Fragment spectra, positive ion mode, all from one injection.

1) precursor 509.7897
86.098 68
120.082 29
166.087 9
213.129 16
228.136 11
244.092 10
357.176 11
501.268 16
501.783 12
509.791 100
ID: By mass alone: 166.087 C9H12NO2+. Eluted at 3.7 min.

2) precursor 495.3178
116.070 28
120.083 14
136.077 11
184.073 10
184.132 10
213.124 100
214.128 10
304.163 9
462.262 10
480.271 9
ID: By mass alone: 136.077 C8H10NO+, 116.070 C5H10NO2+. Eluted at 4.2 min.

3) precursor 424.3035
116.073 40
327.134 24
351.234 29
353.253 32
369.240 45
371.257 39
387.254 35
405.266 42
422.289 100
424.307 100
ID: Ion formula probably C24H42NO5+. A better scan would help confirm this. Eluted at 3.7 min.

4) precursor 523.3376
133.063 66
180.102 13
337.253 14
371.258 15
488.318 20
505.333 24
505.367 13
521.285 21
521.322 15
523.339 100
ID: Ion formula probably C28H47N2O7+. Eluted at 4.3 min.

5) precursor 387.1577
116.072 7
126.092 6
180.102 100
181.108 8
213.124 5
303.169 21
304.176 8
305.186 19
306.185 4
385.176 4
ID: By mass alone: 126.092 C7H12NO+. Candidate ion formulas, none certain: C17H27N2O6S+ 0.26. Eluted at 3.5 min.

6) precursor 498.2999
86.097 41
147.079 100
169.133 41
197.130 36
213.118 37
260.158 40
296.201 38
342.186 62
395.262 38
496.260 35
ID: By mass alone: 86.097 C5H12N+. Eluted at 4.3 min.

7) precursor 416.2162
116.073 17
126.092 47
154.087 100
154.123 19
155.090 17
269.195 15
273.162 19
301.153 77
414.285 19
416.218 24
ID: Ion formula probably C22H30N3O5+. A better scan would help confirm this. Eluted at 3.8 min.

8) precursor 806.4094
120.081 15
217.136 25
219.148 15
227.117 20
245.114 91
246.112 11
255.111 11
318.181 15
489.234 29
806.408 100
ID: Likely formula C41H55N7O10 ([M+H]+, ion C41H56N7O10+). Estimated probability 0.71. Eluted at 3.7 min.
Assigned peaks: 120.081 C8H10N+; 245.114 C10H17N2O5+; 246.112 C12H14N4O2+•; 255.111 C10H15N4O4+; 806.408 precursor
Structure candidates for C41H55N7O10 [M+H]+, most likely first: CC(NC(=O)C(NC(=O)C(N)Cc1ccccc1)C(C)C)C(=O)N1CCCC1C(=O)NC(Cc1ccccc1)C(=O)N1CCCC1C(=O)NC(CCC(=O)O)C(=O)O 38%; CCC(C)C(NC(=O)C(CC(=O)O)NC(=O)C(C)NC(=O)C(Cc1ccccc1)NC(C)=O)C(=O)NC(C(=O)NC(Cc1c[nH]c2ccccc12)C(=O)O)C(C)CC 3%; something else 59%

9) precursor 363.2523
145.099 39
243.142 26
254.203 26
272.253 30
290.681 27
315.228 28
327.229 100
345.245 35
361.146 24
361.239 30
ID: Unassigned. Eluted at 4.3 min.

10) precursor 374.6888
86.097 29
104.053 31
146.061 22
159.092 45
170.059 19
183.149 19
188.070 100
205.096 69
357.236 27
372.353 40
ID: By mass alone: 159.092 C10H11N2+, 86.097 C5H12N+. Commonly read as 159.092 (tryptophan immonium), 86.097 (leucine or isoleucine immonium), though other structures fit. Eluted at 3.9 min.

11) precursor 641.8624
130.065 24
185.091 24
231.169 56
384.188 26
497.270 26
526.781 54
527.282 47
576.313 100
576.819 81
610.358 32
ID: By mass alone: 130.065 C9H8N+. Commonly read as 130.065 (indole methylene), though other structures fit. Eluted at 4.5 min.

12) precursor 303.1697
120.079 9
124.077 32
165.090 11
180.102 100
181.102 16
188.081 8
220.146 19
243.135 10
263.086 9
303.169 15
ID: Likely formula C17H22N2O3 ([M+H]+, ion C17H23N2O3+). Estimated probability 0.71. Eluted at 3.4 min.
Assigned peaks: 124.077 C7H10NO+ loss of C10H13NO2; 180.102 C10H14NO2+ loss of C7H9NO; 220.146 C14H20O2+•; 303.169 precursor

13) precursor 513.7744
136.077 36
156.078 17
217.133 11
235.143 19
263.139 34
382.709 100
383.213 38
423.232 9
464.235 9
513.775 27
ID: Not annotated. Eluted at 3.4 min.

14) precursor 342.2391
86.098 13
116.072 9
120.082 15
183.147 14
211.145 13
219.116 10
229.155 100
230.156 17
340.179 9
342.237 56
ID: By mass alone: 120.082 C8H10N+. Candidate ion formulas, none certain: C17H32N3O4+ 0.08. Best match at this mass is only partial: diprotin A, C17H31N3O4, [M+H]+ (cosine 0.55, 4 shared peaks). Eluted at 3.4 min.

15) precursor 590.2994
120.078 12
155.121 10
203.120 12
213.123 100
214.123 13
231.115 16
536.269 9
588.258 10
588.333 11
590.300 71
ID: Likely formula C29H43N5O6S ([M+H]+, ion C29H44N5O6S+). A better scan would help confirm this. Estimated probability 0.83. Eluted at 3.8 min.
Assigned peaks: 120.078 C3H10N3O2+; 213.123 C10H17N2O3+; 214.123 C14H16NO+; 590.300 precursor
Structure candidates for C29H43N5O6S [M+H]+, most likely first: CSCCC(NC(=O)C(N)C(C)C)C(=O)NC(Cc1ccccc1)C(=O)N1CCCC1C(=O)N1CCCC1C(=O)O (in silico) 16%; something else 84%

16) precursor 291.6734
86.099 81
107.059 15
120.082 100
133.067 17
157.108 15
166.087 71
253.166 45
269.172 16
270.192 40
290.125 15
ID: Unassigned. Eluted at 3.5 min.

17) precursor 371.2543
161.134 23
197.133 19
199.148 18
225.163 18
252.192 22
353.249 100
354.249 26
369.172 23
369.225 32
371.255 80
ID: By mass alone: 161.134 C12H17+. Eluted at 4.1 min.

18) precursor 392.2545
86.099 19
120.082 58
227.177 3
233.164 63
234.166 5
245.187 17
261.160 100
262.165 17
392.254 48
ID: [M+H]+ of C21H33N3O4; a weak lead is Phe-Leu-Leu, CC(C)CC(NC(=O)C(CC(C)C)NC(=O)C(N)Cc1ccccc1)C(=O)O or something close to it. Estimated probability 0.53. Eluted at 3.7 min.
Assigned peaks: 120.082 C8H10N+; 245.187 C12H25N2O3+ loss of C9H9NO; 261.160 C15H21N2O2+ loss of C6H13NO2; 392.254 precursor
Structure candidates for C21H33N3O4 [M+H]+, most likely first: Phe-Leu-Leu, CC(C)CC(NC(=O)C(CC(C)C)NC(=O)C(N)Cc1ccccc1)C(=O)O 34%; Phe-Leu-Ile, CCC(C)C(NC(=O)C(CC(C)C)NC(=O)C(N)Cc1ccccc1)C(=O)O 14%; Phe-Ile-Leu, CCC(C)C(NC(=O)C(N)Cc1ccccc1)C(=O)NC(CC(C)C)C(=O)O 8%; Phe-Ile-Ile, CCC(C)C(NC(=O)C(NC(=O)C(N)Cc1ccccc1)C(C)CC)C(=O)O 5%; something else 39%

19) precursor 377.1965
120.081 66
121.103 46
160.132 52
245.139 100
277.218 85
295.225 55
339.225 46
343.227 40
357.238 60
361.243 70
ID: By mass alone: 120.081 C8H10N+. Commonly read as 120.081 (phenylalanine immonium), though other structures fit. Eluted at 4.2 min.

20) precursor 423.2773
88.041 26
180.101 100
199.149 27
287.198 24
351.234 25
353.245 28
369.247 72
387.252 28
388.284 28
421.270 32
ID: Mass differences fit 3 H2O to 369.247. Eluted at 3.6 min.

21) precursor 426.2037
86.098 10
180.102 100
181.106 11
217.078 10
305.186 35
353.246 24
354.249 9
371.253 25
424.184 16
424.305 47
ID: Not annotated. Eluted at 3.6 min.

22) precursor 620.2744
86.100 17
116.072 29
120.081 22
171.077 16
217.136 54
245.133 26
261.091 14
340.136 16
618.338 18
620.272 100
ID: By mass alone: 171.077 C7H11N2O3+, 120.081 C8H10N+. Commonly read as 120.081 (phenylalanine immonium), though other structures fit. Eluted at 4.0 min.

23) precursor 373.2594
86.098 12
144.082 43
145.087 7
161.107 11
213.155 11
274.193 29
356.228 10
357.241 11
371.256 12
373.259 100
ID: Ion formula C21H33N4O2+; adduct and structure open. A better scan would help confirm this. Eluted at 3.8 min.

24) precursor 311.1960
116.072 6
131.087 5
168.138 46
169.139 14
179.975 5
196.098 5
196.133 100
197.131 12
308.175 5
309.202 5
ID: Likely formula C16H26N2O4 ([M+H]+, ion C16H27N2O4+). Estimated probability 0.81. Eluted at 3.8 min.
Assigned peaks: 131.087 C10H11+ loss of C6H16N2O4; 196.098 C10H14NO3+ loss of C6H13NO; 196.133 C11H18NO2+ loss of C5H9NO2

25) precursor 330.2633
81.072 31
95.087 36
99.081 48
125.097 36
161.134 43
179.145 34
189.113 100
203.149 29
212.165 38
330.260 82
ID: By mass alone: 125.097 C8H13O+, 99.081 C6H11O+. Eluted at 4.1 min.

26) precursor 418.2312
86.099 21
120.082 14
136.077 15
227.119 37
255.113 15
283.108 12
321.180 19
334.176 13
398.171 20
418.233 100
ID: Ion formula probably C20H33N3NaO5+. Another ion of the same compound would help confirm this. Eluted at 3.7 min.

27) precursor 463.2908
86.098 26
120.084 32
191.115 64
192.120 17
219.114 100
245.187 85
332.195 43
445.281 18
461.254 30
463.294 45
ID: Ion formula C24H39N4O5+; adduct and structure open. Eluted at 4.0 min.

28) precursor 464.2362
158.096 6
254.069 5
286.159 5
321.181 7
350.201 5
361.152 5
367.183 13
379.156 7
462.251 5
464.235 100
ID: No annotation. Eluted at 3.5 min.

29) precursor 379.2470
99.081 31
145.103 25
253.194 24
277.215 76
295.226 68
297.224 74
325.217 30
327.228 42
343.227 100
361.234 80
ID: Mass differences fit 2 H2O to 343.227, 3 H2O to 325.217. By mass alone: 99.081 C6H11O+. Eluted at 4.2 min.

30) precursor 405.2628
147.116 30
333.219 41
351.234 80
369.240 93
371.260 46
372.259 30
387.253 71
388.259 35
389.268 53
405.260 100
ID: Mass differences fit H2O to 387.253, 3 H2O to 351.234. Eluted at 4.2 min.

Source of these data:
Source: Mus musculus
Acquired on: maXis
Preparation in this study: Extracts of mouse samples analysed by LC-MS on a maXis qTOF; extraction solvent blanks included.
Sample metadata: genotype: wild type; model: STAM
Project: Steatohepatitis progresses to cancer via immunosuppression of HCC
Keywords: HCC, NAFLD, NASH
